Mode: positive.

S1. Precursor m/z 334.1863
97.0645 100 C6H9O+
99.0438 89 C5H7O2+
101.0597 62 C5H9O2+
109.0646 41 C7H9O+
113.0595 55 C6H9O2+
115.0753 46 C6H11O2+
128.1339 18
131.0701 38 C6H11O3+
169.0867 23 C9H13O3+
215.1281 80 C11H19O4+
240.2669 23
247.1469 21
274.7163 20
280.9877 18
Identity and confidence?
Ion C15H28NO7+, likely [M+NH4]+ of C15H24O7; structure open. A better scan would help confirm this. It comes off at 389 s.

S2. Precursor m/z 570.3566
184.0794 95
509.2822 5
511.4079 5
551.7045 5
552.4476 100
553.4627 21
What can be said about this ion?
Tentative composition C30H53NO7P+. A better scan would help confirm this. Some main peaks are unassigned, so the spectrum may be mixed. It comes off at 407 s.

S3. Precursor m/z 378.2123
95.0851 20 C7H11+
97.0645 68 C6H9O+
99.0438 100 C5H7O2+
101.0597 54 C5H9O2+
111.0801 24 C7H11O+
113.0588 24
115.0749 54 C6H11O2+
123.0804 30 C8H11O+
127.0736 19
131.0707 37 C6H11O3+
141.0912 48 C8H13O2+
142.0993 34
160.9959 18 C4H3NO6+•
168.1240 17
304.2339 20
306.1766 17
309.3372 18
360.2577 29
360.2831 26
Best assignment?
Tentative composition C17H32NO8+. This spectrum alone may not be enough to confirm it. It comes off at 393 s.

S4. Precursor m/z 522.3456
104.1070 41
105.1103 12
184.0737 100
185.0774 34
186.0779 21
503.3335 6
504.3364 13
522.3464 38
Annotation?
A weak lead: LPC 18:2, C26H50NO7P, [M+H]+. The selected precursor is its M+2 isotope peak. It comes off at 409 s.

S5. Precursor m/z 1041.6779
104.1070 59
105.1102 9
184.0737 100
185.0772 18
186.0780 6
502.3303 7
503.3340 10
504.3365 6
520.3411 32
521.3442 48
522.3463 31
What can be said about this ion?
Tentative composition C52H101N2O14P2+. The selected precursor is its M+2 isotope peak. It comes off at 415 s.

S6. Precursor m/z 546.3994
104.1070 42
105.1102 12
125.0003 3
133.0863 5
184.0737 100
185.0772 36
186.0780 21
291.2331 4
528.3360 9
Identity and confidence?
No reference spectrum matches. Formula: undetermined. Small ions: 133.0863 C6H13O3+, 104.1070 C5H14NO+. It comes off at 402 s.

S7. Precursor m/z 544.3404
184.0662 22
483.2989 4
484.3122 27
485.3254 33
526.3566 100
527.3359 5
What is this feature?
Composition C28H51NO7P+; not identified further. A better scan would help confirm this. Some main peaks are unassigned, so the spectrum may be mixed. It comes off at 418 s.

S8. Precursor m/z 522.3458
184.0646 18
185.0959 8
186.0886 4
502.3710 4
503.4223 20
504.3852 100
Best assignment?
Tentative composition C26H51NO7P+. The selected precursor is its M+2 isotope peak. It comes off at 417 s.

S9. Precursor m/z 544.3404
104.1070 65 C5H14NO+
105.1102 8
146.9820 6
184.0737 100 C5H15NO4P+
483.2468 4
484.2527 36
485.2549 54
526.3297 6 C28H49NO6P+ (loss of H2O)
544.3380 13 C28H51NO7P+ (precursor)
What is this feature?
Probably LPC 20:4, C28H50NO7P, as [M+H]+. It comes off at 417 s.

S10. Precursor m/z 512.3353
104.1070 75 C5H14NO+
133.0863 4
184.0737 100 C5H15NO4P+
258.1108 4 C8H21NO6P+
494.3254 12 C24H49NO7P+ (loss of H2O)
512.3353 50 C24H51NO8P+ (precursor)
Which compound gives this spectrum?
A weak lead: LPC 16:0;O, C24H50NO8P, [M+H]+. It comes off at 404 s.

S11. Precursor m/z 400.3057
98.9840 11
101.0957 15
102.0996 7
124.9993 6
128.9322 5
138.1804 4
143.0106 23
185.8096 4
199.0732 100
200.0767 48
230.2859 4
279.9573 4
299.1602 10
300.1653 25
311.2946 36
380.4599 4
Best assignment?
Tentative composition C22H42NO5+. A better scan would help confirm this. Some main peaks are unassigned, so the spectrum may be mixed. It comes off at 385 s.

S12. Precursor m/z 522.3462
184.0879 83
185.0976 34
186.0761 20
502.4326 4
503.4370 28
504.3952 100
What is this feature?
Tentative composition C26H51NO7P+. The selected precursor is its M+2 isotope peak. It comes off at 401 s.

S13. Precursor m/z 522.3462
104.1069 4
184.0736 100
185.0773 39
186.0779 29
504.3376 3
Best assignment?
A weak lead: LPC 18:2, C26H50NO7P, [M+H]+. The selected precursor is its M+2 isotope peak. It comes off at 401 s.

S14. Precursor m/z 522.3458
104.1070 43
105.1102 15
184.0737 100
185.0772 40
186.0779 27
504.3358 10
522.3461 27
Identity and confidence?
A weak lead: LPC 18:2, C26H50NO7P, [M+H]+. The selected precursor is its M+2 isotope peak. It comes off at 417 s.

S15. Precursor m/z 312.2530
95.0844 6
109.1007 9 C8H13+
110.1047 7
121.0647 29 C8H9O+
123.1170 8 C9H15+
124.1204 6
151.1485 6 C11H19+
165.0919 17 C10H13O2+
183.1016 100 C10H15O3+
238.1051 5
294.2517 8
312.2567 15 C18H34NO3+ (precursor)
Identity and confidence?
[M+NH4]+ of C18H30O3, probably NP-40, CC(C)(C)CC(C)(C)c1ccc(OCCOCCO)cc1. It comes off at 395 s.
Structure candidates for C18H30O3 [M+NH4]+, most likely first: NP-40, CC(C)(C)CC(C)(C)c1ccc(OCCOCCO)cc1: 0.73 | other: 0.27

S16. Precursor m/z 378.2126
93.9823 16
97.0648 56 C6H9O+
99.0441 100 C5H7O2+
101.0596 41 C5H9O2+
111.0808 25 C7H11O+
113.0598 38 C6H9O2+
115.0756 50 C6H11O2+
119.1153 17
123.0807 34 C8H11O+
123.1166 26 C9H15+
131.0706 38 C6H11O3+
141.0912 46 C8H13O2+
142.0996 34
157.0859 23 C8H13O3+
171.0816 14 C12H11O+
237.1426 14
265.2464 17
304.2077 19
359.2564 21
360.2932 39
367.2718 16
Identity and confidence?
Tentative composition C17H32NO8+. A better scan would help confirm this. It comes off at 420 s.

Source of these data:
Acquired on: LTQ Velos ETD
This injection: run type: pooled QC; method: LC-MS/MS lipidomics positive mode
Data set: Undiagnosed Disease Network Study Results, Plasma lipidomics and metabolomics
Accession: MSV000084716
